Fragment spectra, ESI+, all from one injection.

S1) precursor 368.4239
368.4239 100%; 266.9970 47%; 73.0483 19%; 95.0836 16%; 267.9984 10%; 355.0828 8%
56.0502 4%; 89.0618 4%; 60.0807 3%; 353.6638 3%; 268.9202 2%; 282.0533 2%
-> Ion formula C25H54N+; adduct and structure open. This scan alone may not settle the call. Eluted at 7.3 min.

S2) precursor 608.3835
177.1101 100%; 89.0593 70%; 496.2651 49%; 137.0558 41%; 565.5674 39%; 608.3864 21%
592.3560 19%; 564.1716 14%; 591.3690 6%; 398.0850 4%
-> Tentative composition C26H58NO14+. Much of the strong signal is not assigned to this ion. Eluted at 8.1 min.

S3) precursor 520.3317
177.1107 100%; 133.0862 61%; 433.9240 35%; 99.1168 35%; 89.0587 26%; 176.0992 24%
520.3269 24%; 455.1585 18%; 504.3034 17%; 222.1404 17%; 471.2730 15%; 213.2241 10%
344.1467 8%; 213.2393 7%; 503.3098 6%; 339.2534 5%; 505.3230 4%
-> Tentative composition C22H50NO12+. Eluted at 6.4 min.

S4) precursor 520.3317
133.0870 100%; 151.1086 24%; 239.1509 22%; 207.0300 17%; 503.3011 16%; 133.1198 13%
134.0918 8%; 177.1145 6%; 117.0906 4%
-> Tentative composition C22H50NO12+. Eluted at 7.3 min.

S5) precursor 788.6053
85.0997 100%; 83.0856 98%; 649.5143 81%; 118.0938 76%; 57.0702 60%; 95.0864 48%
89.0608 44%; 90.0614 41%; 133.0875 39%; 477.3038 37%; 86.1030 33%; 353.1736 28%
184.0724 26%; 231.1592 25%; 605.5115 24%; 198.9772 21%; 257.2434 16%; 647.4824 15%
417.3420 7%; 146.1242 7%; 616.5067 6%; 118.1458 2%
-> Tentative composition C40H86NO13+. This scan alone may not settle the call. Eluted at 7.2 min.

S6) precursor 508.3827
171.1371 100% (C10H19O2+); 133.0858 23% (C6H13O3+); 155.1776 16%; 172.1418 11%; 462.2556 10%; 103.0400 9%
215.1673 8%; 109.0992 5%; 493.3730 4%; 134.9902 2%
-> C26H54NO8+; most likely C26H50O8 as [M+NH4]+. No structure assigned. This scan alone may not settle the call. Confidence 0.83. Eluted at 6.4 min.
Structure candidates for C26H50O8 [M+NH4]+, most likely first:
  CCCCC(CC)C(=O)OCCOCCOCCOCCOCCOC(=O)C(CC)CCCC 0.38
  not listed 0.62

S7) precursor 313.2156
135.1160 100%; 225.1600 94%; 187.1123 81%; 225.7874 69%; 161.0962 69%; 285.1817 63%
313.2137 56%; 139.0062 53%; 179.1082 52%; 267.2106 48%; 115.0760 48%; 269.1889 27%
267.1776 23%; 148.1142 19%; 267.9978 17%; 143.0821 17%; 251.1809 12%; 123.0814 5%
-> Losses from the precursor: CH2O2 to 267.2106. Low-mass fragments fit 135.1160 C10H15+, 115.0760 C6H11O2+. Formula: undetermined. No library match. Eluted at 7.2 min.

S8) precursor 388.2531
89.0589 100% (C4H9O2+); 300.1589 46%; 133.0876 41%; 283.2619 26%; 299.3131 21%; 221.1372 21%
205.0830 16%; 195.1030 7%
-> Tentative composition C16H38NO9+. Confidence 0.68. Eluted at 7.4 min.

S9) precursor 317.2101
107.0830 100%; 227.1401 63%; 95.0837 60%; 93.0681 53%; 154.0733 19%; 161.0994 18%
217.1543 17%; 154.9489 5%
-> Ranked ion formulas (unconfirmed): C18H30NaO3+ (69% of fragment height). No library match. Eluted at 8.0 min.

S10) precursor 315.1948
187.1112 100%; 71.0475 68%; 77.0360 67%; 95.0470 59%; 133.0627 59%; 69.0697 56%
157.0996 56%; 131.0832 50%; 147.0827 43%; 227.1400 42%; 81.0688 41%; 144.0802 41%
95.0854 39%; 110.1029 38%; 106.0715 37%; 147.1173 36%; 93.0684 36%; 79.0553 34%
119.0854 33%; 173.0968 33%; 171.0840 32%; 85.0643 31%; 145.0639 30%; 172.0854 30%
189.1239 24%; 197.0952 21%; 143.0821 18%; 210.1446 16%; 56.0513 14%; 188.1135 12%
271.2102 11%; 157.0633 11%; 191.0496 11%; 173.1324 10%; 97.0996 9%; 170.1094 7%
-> Ion formula C20H27O3+; adduct and structure open. Much of the strong signal is not assigned to this ion. Eluted at 7.5 min.

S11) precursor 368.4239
60.0808 100% (C3H10N+); 179.0855 51%; 60.2235 23%; 99.6015 15%; 62.9808 5%
-> [M]+ of C25H54N; probably docosyl(trimethyl)azanium, CCCCCCCCCCCCCCCCCCCCCC[N+](C)(C)C or a near isomer. Likely class: Organonitrogen compounds. This scan alone may not settle the call. Confidence 0.72. Eluted at 6.7 min.
Structure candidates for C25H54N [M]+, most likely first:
  docosyl(trimethyl)azanium, CCCCCCCCCCCCCCCCCCCCCC[N+](C)(C)C 0.72
  not listed 0.28

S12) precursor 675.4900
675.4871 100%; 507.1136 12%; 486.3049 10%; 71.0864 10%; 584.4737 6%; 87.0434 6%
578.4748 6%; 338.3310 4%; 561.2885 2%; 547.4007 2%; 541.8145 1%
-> Low-mass fragments fit 87.0434 C4H7O2+, 71.0864 C5H11+. Formula: undetermined. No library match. Eluted at 7.3 min.

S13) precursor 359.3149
57.0698 100% (C4H9+); 97.1009 90% (C7H13+); 71.0850 67% (C5H11+); 341.3014 56%; 83.0851 43% (C6H11+); 121.1012 34% (C9H13+)
85.0998 30%; 58.0725 26%; 62.9816 24%; 55.0540 24% (C4H7+); 72.0885 21%; 125.1322 20% (C9H17+)
99.1167 20% (C7H15+); 111.1186 18%; 81.0688 16%; 99.0824 16%; 129.0636 16%; 123.1155 16%
207.2091 15%; 112.1178 14%; 341.1747 14%; 341.1504 13%; 95.0831 13%; 341.2035 12%
138.1363 12%; 285.2773 12% (C18H37O2+ loss of C3H6O2); 149.1358 7%; 75.0448 7% (C3H7O2+); 57.0344 7% (C3H5O+); 69.0698 6% (C5H9+)
286.2810 6%; 213.1632 5%; 250.2721 3%
-> Tentatively the lipid MG 18:0 (C21H42O4, [M+H]+). Confidence 0.57. Eluted at 7.7 min.

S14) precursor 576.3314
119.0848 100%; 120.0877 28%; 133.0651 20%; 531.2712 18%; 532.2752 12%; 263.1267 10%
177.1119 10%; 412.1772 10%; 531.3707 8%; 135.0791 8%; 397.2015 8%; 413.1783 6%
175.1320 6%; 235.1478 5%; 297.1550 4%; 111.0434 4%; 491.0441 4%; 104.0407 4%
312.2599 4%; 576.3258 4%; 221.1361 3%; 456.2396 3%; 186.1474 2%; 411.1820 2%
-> Losses from the precursor: C2H7N to 531.2712. Low-mass fragments fit 119.0848 C9H11+. Formula: undetermined. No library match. Eluted at 6.8 min.

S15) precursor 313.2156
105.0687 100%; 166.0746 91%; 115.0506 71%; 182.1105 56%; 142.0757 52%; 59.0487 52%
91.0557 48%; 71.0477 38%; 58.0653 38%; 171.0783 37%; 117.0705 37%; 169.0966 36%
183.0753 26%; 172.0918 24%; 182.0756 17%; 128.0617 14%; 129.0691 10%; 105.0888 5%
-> Tentative composition C21H29O2+. Much of the strong signal is not assigned to this ion. Eluted at 6.6 min.

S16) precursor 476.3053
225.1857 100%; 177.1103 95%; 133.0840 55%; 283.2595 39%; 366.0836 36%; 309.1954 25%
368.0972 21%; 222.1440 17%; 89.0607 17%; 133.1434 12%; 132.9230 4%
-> Tentative composition C20H46NO11+. This scan alone may not settle the call. Much of the strong signal is not assigned to this ion. Eluted at 7.2 min.

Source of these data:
Mass spectrometer: 6545 Q-TOF LC/MS
Sample metadata: run type: blank; method: Agilent 6545 Q-TOF LC/MS
Title: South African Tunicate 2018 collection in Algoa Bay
